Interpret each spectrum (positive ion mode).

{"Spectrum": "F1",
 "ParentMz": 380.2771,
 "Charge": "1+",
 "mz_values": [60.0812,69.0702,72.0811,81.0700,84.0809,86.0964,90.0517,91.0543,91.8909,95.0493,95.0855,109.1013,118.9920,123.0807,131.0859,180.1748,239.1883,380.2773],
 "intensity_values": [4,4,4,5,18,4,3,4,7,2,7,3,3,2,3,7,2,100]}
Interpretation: Tentatively the lipid NAE 18:1;O2 (C20H39NO4, [M+Na]+). Another ion of the same compound would help confirm this. RT 4.2 min.
Peak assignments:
60.0812 = C3H10N+
69.0702 = C5H9+
72.0811 = C4H10N+
81.0700 = C6H9+
84.0809 = C5H10N+
86.0964 = C5H12N+
91.0543 = C7H7+
95.0493 = C6H7O+
95.0855 = C7H11+
109.1013 = C8H13+
123.0807 = C8H11O+
131.0859 = C10H11+
180.1748 = C12H22N+
380.2773 = precursor

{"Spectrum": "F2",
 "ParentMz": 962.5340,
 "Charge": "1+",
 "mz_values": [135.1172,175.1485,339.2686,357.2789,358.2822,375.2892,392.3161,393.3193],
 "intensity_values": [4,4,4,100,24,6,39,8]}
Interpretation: [2M+NH4]+ of C24H40O7S; a weak lead is CC(CCC(=O)O)C1CCC2C3CCC4CC(OS(=O)(=O)O)CCC4(C)C3CC(O)C12C or something close to it. Another ion of the same compound would help confirm this. RT 4.3 min.
Peak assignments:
135.1172 = C10H15+
175.1485 = C13H19+
339.2686 = C24H35O+
357.2789 = C24H37O2+
375.2892 = C24H39O3+
392.3161 = C24H42NO3+

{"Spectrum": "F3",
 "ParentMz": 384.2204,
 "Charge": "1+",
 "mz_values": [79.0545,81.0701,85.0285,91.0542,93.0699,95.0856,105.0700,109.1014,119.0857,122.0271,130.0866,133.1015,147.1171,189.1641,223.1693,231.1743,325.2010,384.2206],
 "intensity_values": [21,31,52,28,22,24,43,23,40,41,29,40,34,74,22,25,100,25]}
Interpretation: Best ion formula, uncertain: C20H34NO4S+. A better scan would help confirm this. RT 4.5 min.
Peak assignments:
79.0545 = C6H7+
81.0701 = C6H9+
85.0285 = C4H5O2+
91.0542 = C7H7+
93.0699 = C7H9+
95.0856 = C7H11+
105.0700 = C8H9+
109.1014 = C8H13+
119.0857 = C9H11+
122.0271 = C3H8NO2S+
130.0866 = C6H12NO2+
133.1015 = C10H13+
147.1171 = C11H15+
189.1641 = C14H21+
223.1693 = C14H23O2+
231.1743 = C16H23O+
384.2206 = precursor

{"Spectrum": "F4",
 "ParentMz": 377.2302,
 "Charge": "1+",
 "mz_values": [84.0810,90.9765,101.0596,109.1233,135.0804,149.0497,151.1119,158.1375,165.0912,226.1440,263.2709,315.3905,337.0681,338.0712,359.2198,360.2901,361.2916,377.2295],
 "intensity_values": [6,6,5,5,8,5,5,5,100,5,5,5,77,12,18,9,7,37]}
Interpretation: Tentatively dinoprost, CCCCCC(O)C=CC1C(O)CC(O)C1CC=CCCCC(=O)O (C20H34O5, [M+Na]+). A better scan would help confirm this. RT 4.2 min.
Peak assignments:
101.0596 = C5H9O2+
135.0804 = C9H11O+
151.1119 = C10H15O+
165.0912 = C10H13O2+
359.2198 = C20H32NaO4+ (H2O lost)
377.2295 = precursor
Possible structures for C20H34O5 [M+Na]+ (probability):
dinoprost, CCCCCC(O)C=CC1C(O)CC(O)C1CC=CCCCC(=O)O, p=53%
Prostaglandin H1, CCCCCC(O)C=CC1C2CC(OO2)C1CCCCCCC(=O)O, p=7%
5-F2c-IsoP, CCCCCC=CCC1C(O)CC(O)C1C=CC(O)CCCC(=O)O, p=4%
other, p=36%

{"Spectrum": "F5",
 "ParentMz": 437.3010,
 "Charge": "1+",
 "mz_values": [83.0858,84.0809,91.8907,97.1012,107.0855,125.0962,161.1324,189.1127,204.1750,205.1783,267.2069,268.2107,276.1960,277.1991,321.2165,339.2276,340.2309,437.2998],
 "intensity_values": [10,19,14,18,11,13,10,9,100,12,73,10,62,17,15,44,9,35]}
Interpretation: Best ion formula, uncertain: C24H41N2O5+. RT 4.2 min.
Peak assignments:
83.0858 = C6H11+
84.0809 = C5H10N+
97.1012 = C7H13+
107.0855 = C8H11+
125.0962 = C8H13O+
161.1324 = C12H17+
189.1127 = C9H17O4+
204.1750 = C14H22N+
267.2069 = C15H27N2O2+
276.1960 = C17H26NO2+
339.2276 = C18H31N2O4+ (C6H10O lost)
437.2998 = precursor

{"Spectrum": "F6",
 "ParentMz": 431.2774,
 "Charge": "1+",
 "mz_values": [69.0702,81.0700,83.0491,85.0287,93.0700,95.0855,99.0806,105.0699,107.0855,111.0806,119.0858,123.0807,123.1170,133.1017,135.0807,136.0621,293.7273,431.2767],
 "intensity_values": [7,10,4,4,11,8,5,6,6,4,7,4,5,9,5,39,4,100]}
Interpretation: Best ion formula, uncertain: C24H40NaO5+. A better scan would help confirm this. RT 4.3 min.
Peak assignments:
69.0702 = C5H9+
81.0700 = C6H9+
83.0491 = C5H7O+
85.0287 = C4H5O2+
93.0700 = C7H9+
95.0855 = C7H11+
99.0806 = C6H11O+
105.0699 = C8H9+
107.0855 = C8H11+
111.0806 = C7H11O+
119.0858 = C9H11+
123.0807 = C8H11O+
123.1170 = C9H15+
133.1017 = C10H13+
135.0807 = C9H11O+
431.2767 = precursor

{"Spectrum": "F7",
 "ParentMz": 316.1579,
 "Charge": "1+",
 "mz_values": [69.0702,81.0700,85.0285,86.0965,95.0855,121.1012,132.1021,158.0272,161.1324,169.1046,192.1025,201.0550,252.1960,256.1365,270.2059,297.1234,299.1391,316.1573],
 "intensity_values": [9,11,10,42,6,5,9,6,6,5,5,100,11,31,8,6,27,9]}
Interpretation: Best ion formula, uncertain: C15H26NO4S+. The call may need more than this one scan. Some main peaks are unassigned, so the spectrum may be mixed. RT 3.8 min.

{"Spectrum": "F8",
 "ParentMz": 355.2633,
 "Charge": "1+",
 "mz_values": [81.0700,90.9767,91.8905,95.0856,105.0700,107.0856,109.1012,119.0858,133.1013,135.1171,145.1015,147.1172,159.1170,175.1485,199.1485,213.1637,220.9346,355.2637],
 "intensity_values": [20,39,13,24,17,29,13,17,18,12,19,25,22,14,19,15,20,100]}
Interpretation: Ion formula C24H35O2+; adduct and structure open. May be an in-source fragment. RT 3.9 min.
Peak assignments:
81.0700 = C6H9+
95.0856 = C7H11+
105.0700 = C8H9+
107.0856 = C8H11+
109.1012 = C8H13+
119.0858 = C9H11+
133.1013 = C10H13+
135.1171 = C10H15+
145.1015 = C11H13+
147.1172 = C11H15+
159.1170 = C12H15+
175.1485 = C13H19+
199.1485 = C15H19+
213.1637 = C16H21+
355.2637 = precursor

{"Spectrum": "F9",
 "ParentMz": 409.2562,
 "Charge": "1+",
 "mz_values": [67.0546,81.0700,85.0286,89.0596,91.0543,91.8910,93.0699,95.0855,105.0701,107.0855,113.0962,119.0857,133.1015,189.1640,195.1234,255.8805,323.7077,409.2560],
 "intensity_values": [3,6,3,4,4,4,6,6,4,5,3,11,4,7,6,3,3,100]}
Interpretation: Small ions: 133.1015 C10H13+, 119.0857 C9H11+, 113.0962 C7H13O+, 107.0855 C8H11+, 105.0701 C8H9+, 95.0855 C7H11+, 93.0699 C7H9+, 91.0543 C7H7+, 89.0596 C4H9O2+, 85.0286 C4H5O2+, 81.0700 C6H9+, 67.0546 C5H7+. RT 4.5 min.

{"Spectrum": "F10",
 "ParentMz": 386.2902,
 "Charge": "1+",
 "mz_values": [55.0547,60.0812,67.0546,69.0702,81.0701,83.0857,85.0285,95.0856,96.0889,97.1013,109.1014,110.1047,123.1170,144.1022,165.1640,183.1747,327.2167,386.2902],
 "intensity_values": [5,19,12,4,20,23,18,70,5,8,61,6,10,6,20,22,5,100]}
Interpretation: Likely formula C21H39NO5 ([M+H]+, ion C21H40NO5+). RT 4.4 min.
Peak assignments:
55.0547 = C4H7+
60.0812 = C3H10N+
67.0546 = C5H7+
69.0702 = C5H9+
81.0701 = C6H9+
83.0857 = C6H11+
85.0285 = C4H5O2+
95.0856 = C7H11+
97.1013 = C7H13+
109.1014 = C8H13+
123.1170 = C9H15+
144.1022 = C7H14NO2+
165.1640 = C12H21+
183.1747 = C12H23O+
327.2167 = C18H31O5+ (C3H9N lost)
386.2902 = precursor

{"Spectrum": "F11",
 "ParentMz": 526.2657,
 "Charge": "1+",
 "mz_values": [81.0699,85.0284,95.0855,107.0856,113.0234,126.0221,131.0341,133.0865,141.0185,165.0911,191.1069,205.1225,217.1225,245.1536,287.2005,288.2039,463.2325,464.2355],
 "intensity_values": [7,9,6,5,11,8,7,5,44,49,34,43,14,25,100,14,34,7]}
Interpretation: Likely formula C26H36O10 ([M+NH4]+, ion C26H40NO10+). Likely class: Prenol lipids. RT 4.5 min.
Peak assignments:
81.0699 = C6H9+
85.0284 = C4H5O2+
95.0855 = C7H11+
107.0856 = C8H11+
113.0234 = C5H5O3+
131.0341 = C5H7O4+
133.0865 = C6H13O3+
141.0185 = C6H5O4+
165.0911 = C10H13O2+
191.1069 = C12H15O2+
205.1225 = C13H17O2+
217.1225 = C14H17O2+
245.1536 = C16H21O2+
287.2005 = C19H27O2+
463.2325 = C25H35O8+ (CH5NO2 lost)

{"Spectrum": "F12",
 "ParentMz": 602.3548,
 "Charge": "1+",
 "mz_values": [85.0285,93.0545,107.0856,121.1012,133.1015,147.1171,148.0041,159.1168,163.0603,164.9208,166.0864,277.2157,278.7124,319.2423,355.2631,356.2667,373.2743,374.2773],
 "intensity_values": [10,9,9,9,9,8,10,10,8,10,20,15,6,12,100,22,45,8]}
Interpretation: Ion formula C30H52NO11+; adduct and structure open. A better scan would help confirm this. RT 3.9 min.

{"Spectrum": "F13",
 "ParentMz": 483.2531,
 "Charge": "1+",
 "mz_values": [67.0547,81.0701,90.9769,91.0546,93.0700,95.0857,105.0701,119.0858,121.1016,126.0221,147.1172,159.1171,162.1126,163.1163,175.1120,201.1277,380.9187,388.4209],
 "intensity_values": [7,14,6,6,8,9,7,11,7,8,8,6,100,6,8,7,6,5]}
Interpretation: Small ions: 162.1126 C7H16NO3+, 159.1171 C12H15+, 147.1172 C11H15+, 121.1016 C9H13+, 119.0858 C9H11+, 105.0701 C8H9+, 95.0857 C7H11+, 93.0700 C7H9+, 91.0546 C7H7+, 81.0701 C6H9+, 67.0547 C5H7+. RT 4.2 min.

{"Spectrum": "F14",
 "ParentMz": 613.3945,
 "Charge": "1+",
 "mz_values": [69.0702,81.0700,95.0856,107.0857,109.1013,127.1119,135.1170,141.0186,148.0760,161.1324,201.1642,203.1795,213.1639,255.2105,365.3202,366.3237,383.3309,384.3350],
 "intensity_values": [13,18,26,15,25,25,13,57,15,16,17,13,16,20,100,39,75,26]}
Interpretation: Best ion formula, uncertain: C33H57O10+. Likely class: Steroids and steroid derivatives. RT 4.5 min.
Peak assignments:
69.0702 = C5H9+
81.0700 = C6H9+
95.0856 = C7H11+
107.0857 = C8H11+
109.1013 = C8H13+
127.1119 = C8H15O+
135.1170 = C10H15+
141.0186 = C6H5O4+
161.1324 = C12H17+
201.1642 = C15H21+
203.1795 = C15H23+
213.1639 = C16H21+
255.2105 = C19H27+
383.3309 = C27H43O+
Possible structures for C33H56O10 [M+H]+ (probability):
cholestane-3,7,12,25-tetrol-3-glucuronide, CC(CCCC(C)(C)O)C1CCC2C3C(O)CC4CC(OC5OC(C(=O)O)C(O)C(O)C5O)CCC4(C)C3CC(O)C12C, p=15%
other, p=85%

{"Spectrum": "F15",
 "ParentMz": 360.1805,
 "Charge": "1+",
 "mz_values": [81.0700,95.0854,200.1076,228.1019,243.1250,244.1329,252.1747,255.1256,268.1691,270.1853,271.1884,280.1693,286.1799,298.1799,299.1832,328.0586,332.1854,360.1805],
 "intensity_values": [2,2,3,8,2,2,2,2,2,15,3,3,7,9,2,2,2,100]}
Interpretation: Likely formula C20H25NO5 ([M+H]+, ion C20H26NO5+). RT 3.8 min.
Peak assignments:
81.0700 = C6H9+
95.0854 = C7H11+
200.1076 = C13H14NO+
228.1019 = C14H14NO2+
243.1250 = C15H17NO2+•
244.1329 = C15H18NO2+
252.1747 = C18H22N+
255.1256 = C16H17NO2+•
268.1691 = C18H22NO+ (C2H4O4 lost)
270.1853 = C18H24NO+ (C2H2O4 lost)
280.1693 = C19H22NO+ (CH4O4 lost)
286.1799 = C18H24NO2+ (C2H2O3 lost)
298.1799 = C19H24NO2+ (CH2O3 lost)
332.1854 = C19H26NO4+ (CO lost)
360.1805 = precursor

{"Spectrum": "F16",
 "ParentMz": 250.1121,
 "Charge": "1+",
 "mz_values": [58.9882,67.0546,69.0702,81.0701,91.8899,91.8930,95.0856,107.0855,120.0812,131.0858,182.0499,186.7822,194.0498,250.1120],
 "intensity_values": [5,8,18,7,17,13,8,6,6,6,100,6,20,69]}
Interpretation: Tentatively N-(3-methylbut-2-enyl)-2-methylsulfanyl-7H-purin-6-amine, CSc1nc(NCC=C(C)C)c2[nH]cnc2n1 (C11H15N5S, [M+H]+). RT 3.8 min.
Peak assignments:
67.0546 = C5H7+
69.0702 = C5H9+
81.0701 = C6H9+
95.0856 = C7H11+
107.0855 = C8H11+
120.0812 = C8H10N+
182.0499 = C6H8N5S+ (C5H8 lost)
194.0498 = C7H8N5S+ (C4H8 lost)
250.1120 = precursor
Possible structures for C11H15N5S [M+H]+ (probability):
N-(3-methylbut-2-enyl)-2-methylsulfanyl-7H-purin-6-amine, CSc1nc(NCC=C(C)C)c2[nH]cnc2n1, p=57%
other, p=43%

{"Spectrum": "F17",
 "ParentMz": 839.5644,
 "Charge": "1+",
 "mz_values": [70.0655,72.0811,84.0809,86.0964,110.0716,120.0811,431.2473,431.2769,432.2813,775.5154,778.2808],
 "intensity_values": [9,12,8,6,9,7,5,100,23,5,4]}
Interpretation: Ion formula C48H80NaO10+; adduct and structure open. A better scan would help confirm this. RT 4.3 min.
Peak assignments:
431.2769 = C24H40NaO5+

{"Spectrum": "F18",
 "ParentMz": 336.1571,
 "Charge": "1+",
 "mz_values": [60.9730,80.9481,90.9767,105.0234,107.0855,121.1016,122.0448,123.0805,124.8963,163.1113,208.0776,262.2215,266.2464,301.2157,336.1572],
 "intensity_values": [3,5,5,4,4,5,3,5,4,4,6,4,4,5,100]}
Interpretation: Ion formula C19H23NNaO3+; adduct and structure open. Another ion of the same compound would help confirm this. RT 4.4 min.

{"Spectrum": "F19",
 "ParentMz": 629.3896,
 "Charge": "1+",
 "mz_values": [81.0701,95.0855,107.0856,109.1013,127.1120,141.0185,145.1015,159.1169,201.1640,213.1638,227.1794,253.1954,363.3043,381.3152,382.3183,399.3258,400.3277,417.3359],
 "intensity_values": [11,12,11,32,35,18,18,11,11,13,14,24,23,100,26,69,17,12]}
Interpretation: Likely formula C33H56O11 ([M+H]+, ion C33H57O11+). Likely class: Steroids and steroid derivatives. RT 3.9 min.
Peak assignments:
81.0701 = C6H9+
95.0855 = C7H11+
107.0856 = C8H11+
109.1013 = C8H13+
127.1120 = C8H15O+
141.0185 = C6H5O4+
145.1015 = C11H13+
159.1169 = C12H15+
201.1640 = C15H21+
213.1638 = C16H21+
227.1794 = C17H23+
253.1954 = C19H25+
399.3258 = C27H43O2+
417.3359 = C27H45O3+

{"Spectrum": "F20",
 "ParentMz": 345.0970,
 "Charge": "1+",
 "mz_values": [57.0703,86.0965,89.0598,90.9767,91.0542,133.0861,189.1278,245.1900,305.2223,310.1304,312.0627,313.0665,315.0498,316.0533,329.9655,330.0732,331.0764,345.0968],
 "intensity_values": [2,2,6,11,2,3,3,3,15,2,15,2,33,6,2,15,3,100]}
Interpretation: Likely formula C18H16O7 ([M+H]+, ion C18H17O7+). Likely class: Flavonoids. RT 4.5 min.
Peak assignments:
57.0703 = C4H9+
89.0598 = C4H9O2+
91.0542 = C7H7+
312.0627 = C17H12O6+•
315.0498 = C16H11O7+ (C2H6 lost)
330.0732 = C17H14O7+•
345.0968 = precursor
Possible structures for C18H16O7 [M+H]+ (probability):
Cirsilineol, COc1cc(-c2cc(=O)c3c(O)c(OC)c(OC)cc3o2)ccc1O, p=9%
Xanthomicrol, COc1c(OC)c(O)c2c(=O)cc(-c3ccc(O)cc3)oc2c1OC, p=8%
Nevadensin, COc1ccc(-c2cc(=O)c3c(O)c(OC)c(O)c(OC)c3o2)cc1, p=5%
Tambulin, COc1ccc(-c2oc3c(OC)c(OC)cc(O)c3c(=O)c2O)cc1, p=4%
other, p=74%

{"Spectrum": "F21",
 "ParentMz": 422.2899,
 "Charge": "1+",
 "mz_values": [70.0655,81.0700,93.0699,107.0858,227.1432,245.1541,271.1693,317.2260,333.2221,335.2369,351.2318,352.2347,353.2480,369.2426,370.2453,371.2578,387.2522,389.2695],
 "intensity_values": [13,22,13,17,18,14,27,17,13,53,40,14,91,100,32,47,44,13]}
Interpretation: Likely formula C24H36O5 ([M+NH4]+, ion C24H40NO5+). RT 4.1 min.

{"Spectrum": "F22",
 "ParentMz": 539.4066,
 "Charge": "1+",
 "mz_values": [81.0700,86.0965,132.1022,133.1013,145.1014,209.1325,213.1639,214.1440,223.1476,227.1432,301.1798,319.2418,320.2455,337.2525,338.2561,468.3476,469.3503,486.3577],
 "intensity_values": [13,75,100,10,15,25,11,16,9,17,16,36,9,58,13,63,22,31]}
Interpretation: [M+NH4]+ of C30H51NO6; probably Leucocholic acid, CC(C)CC(NC(=O)CCC(C)C1CCC2C3C(O)CC4CC(O)CCC4(C)C3CC(O)C12C)C(=O)O or a near isomer. Likely class: Steroids and steroid derivatives. RT 4.5 min.
Peak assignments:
81.0700 = C6H9+
86.0965 = C5H12N+
132.1022 = C6H14NO2+
133.1013 = C10H13+
145.1014 = C11H13+
209.1325 = C16H17+
213.1639 = C16H21+
214.1440 = C11H20NO3+
223.1476 = C17H19+
227.1432 = C16H19O+
468.3476 = C30H46NO3+ (H9NO3 lost)
486.3577 = C30H48NO4+ (2 H2O + NH3 lost)
Possible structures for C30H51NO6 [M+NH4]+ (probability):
Leucocholic acid, CC(C)CC(NC(=O)CCC(C)C1CCC2C3C(O)CC4CC(O)CCC4(C)C3CC(O)C12C)C(=O)O, p=81%
other, p=19%

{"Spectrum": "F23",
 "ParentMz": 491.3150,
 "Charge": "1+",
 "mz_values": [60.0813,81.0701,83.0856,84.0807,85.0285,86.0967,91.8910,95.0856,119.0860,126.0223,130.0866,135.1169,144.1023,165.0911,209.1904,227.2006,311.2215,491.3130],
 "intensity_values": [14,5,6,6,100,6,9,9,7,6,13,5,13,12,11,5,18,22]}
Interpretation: Small ions: 144.1023 C7H14NO2+, 135.1169 C10H15+, 130.0866 C6H12NO2+, 119.0860 C9H11+, 95.0856 C7H11+, 86.0967 C5H12N+, 85.0285 C4H5O2+, 84.0807 C5H10N+, 83.0856 C6H11+, 81.0701 C6H9+, 60.0813 C3H10N+. Tentative formulas, best first: C24H47N2O6S+ 0.40. RT 3.9 min.

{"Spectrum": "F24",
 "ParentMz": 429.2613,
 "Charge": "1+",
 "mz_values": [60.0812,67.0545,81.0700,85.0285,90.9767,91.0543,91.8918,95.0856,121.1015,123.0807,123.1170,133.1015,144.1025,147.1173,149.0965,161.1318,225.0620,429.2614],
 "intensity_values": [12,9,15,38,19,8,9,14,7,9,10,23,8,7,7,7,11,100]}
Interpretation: Small ions: 149.0965 C10H13O+, 147.1173 C11H15+, 144.1025 C7H14NO2+, 133.1015 C10H13+, 123.1170 C9H15+, 123.0807 C8H11O+, 121.1015 C9H13+, 95.0856 C7H11+, 91.0543 C7H7+, 85.0285 C4H5O2+, 81.0700 C6H9+, 67.0545 C5H7+, 60.0812 C3H10N+. RT 4.1 min.

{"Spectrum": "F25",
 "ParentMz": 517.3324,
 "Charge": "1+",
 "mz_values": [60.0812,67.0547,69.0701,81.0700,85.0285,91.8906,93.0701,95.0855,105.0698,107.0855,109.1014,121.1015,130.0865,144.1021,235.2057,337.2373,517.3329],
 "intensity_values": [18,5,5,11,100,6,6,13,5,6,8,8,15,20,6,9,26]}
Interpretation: Small ions: 144.1021 C7H14NO2+, 130.0865 C6H12NO2+, 121.1015 C9H13+, 109.1014 C8H13+, 107.0855 C8H11+, 95.0855 C7H11+, 93.0701 C7H9+, 85.0285 C4H5O2+, 81.0700 C6H9+, 69.0701 C5H9+, 67.0547 C5H7+, 60.0812 C3H10N+. RT 4.1 min.

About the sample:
Source: Homo sapiens
Instrument: Q Exactive
Preparation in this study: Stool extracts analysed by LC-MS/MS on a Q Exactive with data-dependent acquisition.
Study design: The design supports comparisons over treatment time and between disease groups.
Time: week 2
Material: feces
Clinical group: Crohn's disease
Title: Untargeted Metabolomics Samples UCSD
Repository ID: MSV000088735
